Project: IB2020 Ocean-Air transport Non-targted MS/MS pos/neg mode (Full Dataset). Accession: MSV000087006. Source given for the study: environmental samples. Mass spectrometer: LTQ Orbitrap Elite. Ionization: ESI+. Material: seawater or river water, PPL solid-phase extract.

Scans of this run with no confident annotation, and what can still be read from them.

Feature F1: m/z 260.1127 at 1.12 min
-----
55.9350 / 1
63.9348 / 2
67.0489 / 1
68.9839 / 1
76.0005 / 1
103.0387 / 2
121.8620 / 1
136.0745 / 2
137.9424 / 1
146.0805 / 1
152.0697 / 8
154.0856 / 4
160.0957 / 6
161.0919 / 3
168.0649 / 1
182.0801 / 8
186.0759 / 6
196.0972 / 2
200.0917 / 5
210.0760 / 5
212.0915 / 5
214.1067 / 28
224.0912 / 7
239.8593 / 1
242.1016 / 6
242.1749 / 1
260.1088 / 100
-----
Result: Precursor loses H2O to 242.1016, 2 H2O to 224.0912, CH2O2 to 214.1067, C2H4O2 to 200.0917. Tentative formulas, best first: C11H18NO6+ 0.95. Top candidate: [M+H]+ of C11H17NO6. If C11H18NO6+: peaks explained: 242.1016 C11H16NO5+, 224.0912 C11H14NO4+, 214.1067 C10H16NO4+, 212.0915 C10H14NO4+, 210.0760 C10H12NO4+, 200.0917 C9H14NO4+, 186.0759 C8H12NO4+, 182.0801 C9H12NO3+, 168.0649 C8H10NO3+, 160.0957 C7H14NO3+, 154.0856 C8H12NO2+, 152.0697 C8H10NO2+, 146.0805 C6H12NO3+, 136.0745 C8H10NO+, 103.0387 C4H7O3+.

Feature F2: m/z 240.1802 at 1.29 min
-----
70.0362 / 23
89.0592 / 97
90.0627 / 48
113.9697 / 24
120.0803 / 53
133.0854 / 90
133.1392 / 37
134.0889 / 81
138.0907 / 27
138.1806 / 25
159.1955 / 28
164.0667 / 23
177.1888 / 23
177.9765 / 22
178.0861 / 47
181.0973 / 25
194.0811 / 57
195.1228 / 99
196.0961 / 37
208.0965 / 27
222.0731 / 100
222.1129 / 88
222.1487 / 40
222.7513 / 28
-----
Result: Ion formula C10H26NO5+; adduct and structure open. This scan alone may not settle the call.

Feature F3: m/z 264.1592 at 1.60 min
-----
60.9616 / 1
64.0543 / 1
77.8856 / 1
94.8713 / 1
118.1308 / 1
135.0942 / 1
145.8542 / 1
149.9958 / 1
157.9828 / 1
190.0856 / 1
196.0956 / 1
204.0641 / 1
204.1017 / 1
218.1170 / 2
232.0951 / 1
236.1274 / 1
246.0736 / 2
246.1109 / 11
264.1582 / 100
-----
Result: Tentative composition C15H22NO3+.

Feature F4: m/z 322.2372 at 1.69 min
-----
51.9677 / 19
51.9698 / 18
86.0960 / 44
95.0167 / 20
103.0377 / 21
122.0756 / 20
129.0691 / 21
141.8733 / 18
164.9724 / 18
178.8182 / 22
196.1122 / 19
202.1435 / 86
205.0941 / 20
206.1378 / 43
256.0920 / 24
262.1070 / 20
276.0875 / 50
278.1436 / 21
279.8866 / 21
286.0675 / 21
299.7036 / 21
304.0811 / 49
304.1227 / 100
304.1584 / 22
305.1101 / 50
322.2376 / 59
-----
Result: By mass alone: 86.0960 C5H12N+.

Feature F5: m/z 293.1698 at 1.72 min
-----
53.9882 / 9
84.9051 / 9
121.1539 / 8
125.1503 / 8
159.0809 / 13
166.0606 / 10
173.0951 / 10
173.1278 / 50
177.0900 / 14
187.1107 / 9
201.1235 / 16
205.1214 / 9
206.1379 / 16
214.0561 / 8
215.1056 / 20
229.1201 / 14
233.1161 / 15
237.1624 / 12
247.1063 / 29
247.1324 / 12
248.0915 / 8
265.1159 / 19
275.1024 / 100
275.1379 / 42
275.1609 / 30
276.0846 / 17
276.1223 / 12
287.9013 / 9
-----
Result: Tentative composition C12H25N2O6+. This scan alone may not settle the call.

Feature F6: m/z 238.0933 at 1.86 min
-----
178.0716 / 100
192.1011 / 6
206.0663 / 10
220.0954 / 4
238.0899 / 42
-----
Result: Tentative composition C9H12N5O3+. (p = 0.67).
Structure candidates for C9H11N5O3 [M+H]+, most likely first: COC(=O)C(C)Nc1nc2nc[nH]c2c(=O)[nH]1 (in silico) 0.14 | not listed 0.86
Fragment ions: m/z 178.0716 C7H8N5O+ (C2H4O2 lost) | m/z 206.0663 C8H8N5O2+ (CH4O lost) | m/z 238.0899 precursor

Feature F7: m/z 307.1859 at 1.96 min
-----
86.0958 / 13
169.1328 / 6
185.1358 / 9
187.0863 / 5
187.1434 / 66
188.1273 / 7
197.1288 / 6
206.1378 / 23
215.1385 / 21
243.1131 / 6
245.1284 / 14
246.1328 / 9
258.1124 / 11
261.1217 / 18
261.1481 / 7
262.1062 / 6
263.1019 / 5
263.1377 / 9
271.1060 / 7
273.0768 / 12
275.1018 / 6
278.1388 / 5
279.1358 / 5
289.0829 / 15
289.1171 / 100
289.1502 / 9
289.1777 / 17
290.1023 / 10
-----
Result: Ion C13H27N2O6+, likely [M+H]+ of C13H26N2O6; structure open.

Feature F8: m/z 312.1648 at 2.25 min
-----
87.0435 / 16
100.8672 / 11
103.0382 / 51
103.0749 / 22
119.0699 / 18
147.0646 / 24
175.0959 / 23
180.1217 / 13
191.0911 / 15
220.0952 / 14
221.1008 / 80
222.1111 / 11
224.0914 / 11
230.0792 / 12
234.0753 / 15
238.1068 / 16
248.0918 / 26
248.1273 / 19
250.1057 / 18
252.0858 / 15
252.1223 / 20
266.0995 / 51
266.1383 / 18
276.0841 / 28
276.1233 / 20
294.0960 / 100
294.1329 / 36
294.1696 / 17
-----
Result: Tentative composition C12H26NO8+. This scan alone may not settle the call.

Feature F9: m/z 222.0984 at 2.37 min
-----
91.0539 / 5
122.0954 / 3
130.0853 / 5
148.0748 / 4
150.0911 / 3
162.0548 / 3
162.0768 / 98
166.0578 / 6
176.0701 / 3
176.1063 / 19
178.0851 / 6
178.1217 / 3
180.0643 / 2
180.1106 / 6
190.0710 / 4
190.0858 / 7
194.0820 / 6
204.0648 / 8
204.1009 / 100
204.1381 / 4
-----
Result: Precursor loses C2H4O2 to 162.0768. By mass alone: 162.0768 C7H8N5+, 91.0539 C7H7+.

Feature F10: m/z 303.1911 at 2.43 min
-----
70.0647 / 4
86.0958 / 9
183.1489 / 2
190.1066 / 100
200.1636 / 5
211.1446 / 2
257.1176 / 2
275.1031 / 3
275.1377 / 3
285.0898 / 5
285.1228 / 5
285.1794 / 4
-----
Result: Tentative formulas, best first: C14H27N2O5+ 0.88. Top candidate: [M+H]+ of C14H26N2O5. If C14H27N2O5+: fragments: 285.1794 C14H25N2O4+, 200.1636 C11H22NO2+, 190.1066 C8H16NO4+, 86.0958 C5H12N+.

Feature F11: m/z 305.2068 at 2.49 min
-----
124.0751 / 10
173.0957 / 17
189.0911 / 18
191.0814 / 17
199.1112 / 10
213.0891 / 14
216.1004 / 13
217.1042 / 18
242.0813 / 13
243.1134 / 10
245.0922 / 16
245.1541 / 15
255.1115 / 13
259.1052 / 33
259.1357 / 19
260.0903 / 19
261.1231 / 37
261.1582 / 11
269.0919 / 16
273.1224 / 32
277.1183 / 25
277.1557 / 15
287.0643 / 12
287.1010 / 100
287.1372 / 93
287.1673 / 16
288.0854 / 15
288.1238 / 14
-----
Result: Ion formula C14H29N2O5+; adduct and structure open. This scan alone may not settle the call.

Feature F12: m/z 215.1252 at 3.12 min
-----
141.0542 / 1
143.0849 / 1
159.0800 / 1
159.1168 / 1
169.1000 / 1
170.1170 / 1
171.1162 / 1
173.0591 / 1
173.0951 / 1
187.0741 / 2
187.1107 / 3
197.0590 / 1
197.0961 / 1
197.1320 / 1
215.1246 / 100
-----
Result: By mass alone: 170.1170 C9H16NO2+, 141.0542 C7H9O3+.

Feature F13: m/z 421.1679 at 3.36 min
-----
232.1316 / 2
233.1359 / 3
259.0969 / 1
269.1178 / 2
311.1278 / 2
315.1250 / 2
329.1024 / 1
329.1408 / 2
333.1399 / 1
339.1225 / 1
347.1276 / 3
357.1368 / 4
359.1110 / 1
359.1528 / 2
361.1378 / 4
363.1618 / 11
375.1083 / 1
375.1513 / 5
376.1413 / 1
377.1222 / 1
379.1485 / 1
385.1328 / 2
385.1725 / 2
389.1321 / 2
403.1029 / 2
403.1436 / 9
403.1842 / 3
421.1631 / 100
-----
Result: Likely iron adduct ion: FeC16H35N3O4S+. (p = 0.60)

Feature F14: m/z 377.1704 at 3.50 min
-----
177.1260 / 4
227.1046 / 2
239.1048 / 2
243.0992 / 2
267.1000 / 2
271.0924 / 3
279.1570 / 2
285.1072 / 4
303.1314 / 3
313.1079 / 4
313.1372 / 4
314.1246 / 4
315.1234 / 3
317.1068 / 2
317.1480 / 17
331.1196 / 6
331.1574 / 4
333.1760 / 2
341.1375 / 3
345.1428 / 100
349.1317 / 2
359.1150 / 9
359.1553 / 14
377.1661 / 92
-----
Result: Precursor loses CH4O to 345.1428, C2H4O2 to 317.1480. Tentative formulas, best first: C19H25N2O6+ 0.63. Top candidate: [M+H]+ of C19H24N2O6. If C19H25N2O6+: fragment formulas: 345.1428 C18H21N2O5+, 317.1480 C17H21N2O4+.

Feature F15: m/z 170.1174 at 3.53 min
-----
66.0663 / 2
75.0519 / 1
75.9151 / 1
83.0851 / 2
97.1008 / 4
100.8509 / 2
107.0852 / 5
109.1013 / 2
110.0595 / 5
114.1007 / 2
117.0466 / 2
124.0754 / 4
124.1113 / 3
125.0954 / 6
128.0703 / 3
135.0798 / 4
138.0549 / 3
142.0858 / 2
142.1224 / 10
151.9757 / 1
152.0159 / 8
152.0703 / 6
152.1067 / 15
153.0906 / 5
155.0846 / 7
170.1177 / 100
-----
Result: Ion C9H16NO2+, likely [M+H]+ of C9H15NO2; structure open. (p = 0.73).
Fragment ions: m/z 83.0851 C6H11+ (C3H5NO2 lost) | m/z 97.1008 C7H13+ (C2H3NO2 lost) | m/z 107.0852 C8H11+ (CH5NO2 lost) | m/z 109.1013 C8H13+ (CH3NO2 lost) | m/z 110.0595 C6H8NO+ (C3H8O lost) | m/z 124.0754 C7H10NO+ (C2H6O lost) | m/z 124.1113 C8H14N+ (CH2O2 lost) | m/z 125.0954 C8H13O+ (CH3NO lost) | m/z 128.0703 C6H10NO2+ (C3H6 lost) | m/z 135.0798 C9H11O+ (H2O + NH3 lost) | m/z 142.0858 C7H12NO2+ (C2H4 lost) | m/z 142.1224 C8H16NO+ (CO lost) | m/z 152.1067 C9H14NO+ (H2O lost) | m/z 153.0906 C9H13O2+ (NH3 lost) | m/z 170.1177 precursor

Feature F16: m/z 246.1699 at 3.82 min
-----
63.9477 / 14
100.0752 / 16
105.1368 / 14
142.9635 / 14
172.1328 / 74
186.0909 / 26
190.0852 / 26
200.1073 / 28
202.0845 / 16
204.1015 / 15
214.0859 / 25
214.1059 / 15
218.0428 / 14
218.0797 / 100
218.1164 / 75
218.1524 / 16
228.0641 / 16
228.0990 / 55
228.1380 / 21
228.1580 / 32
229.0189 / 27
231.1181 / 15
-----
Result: Ion formula C12H24NO4+; adduct and structure open. This scan alone may not settle the call.

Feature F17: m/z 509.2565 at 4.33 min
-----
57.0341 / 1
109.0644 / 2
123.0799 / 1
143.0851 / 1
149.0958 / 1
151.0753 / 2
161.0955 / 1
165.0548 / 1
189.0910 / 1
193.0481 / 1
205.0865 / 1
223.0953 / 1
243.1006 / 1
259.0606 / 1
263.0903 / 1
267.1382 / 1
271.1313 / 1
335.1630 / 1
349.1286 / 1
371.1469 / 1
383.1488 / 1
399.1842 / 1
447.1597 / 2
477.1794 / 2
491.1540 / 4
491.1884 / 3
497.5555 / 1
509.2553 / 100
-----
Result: By mass alone: 149.0958 C10H13O+, 143.0851 C11H11+, 123.0799 C8H11O+, 109.0644 C7H9O+.

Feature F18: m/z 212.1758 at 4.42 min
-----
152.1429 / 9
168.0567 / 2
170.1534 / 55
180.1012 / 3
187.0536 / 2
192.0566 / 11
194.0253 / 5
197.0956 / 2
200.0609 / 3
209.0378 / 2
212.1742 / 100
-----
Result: Tentative composition C11H22N3O+. (p = 0.63).
Fragment ions: m/z 152.1429 C10H18N+ (CH4N2O lost) | m/z 170.1534 C10H20NO+ (CH2N2 lost) | m/z 212.1742 precursor

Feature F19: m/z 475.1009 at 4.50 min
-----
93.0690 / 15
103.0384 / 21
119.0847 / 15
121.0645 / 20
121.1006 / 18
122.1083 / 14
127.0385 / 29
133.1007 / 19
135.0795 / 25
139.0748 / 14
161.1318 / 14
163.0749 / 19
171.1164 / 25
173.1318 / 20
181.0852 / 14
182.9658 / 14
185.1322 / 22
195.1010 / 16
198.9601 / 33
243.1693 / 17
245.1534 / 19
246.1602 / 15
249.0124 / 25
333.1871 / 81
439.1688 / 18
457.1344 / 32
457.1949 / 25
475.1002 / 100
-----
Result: By mass alone: 173.1318 C13H17+, 171.1164 C13H15+, 161.1318 C12H17+, 139.0748 C8H11O2+, 135.0795 C9H11O+, 133.1007 C10H13+, 127.0385 C6H7O3+, 121.1006 C9H13+, 121.0645 C8H9O+, 119.0847 C9H11+, 103.0384 C4H7O3+, 93.0690 C7H9+.
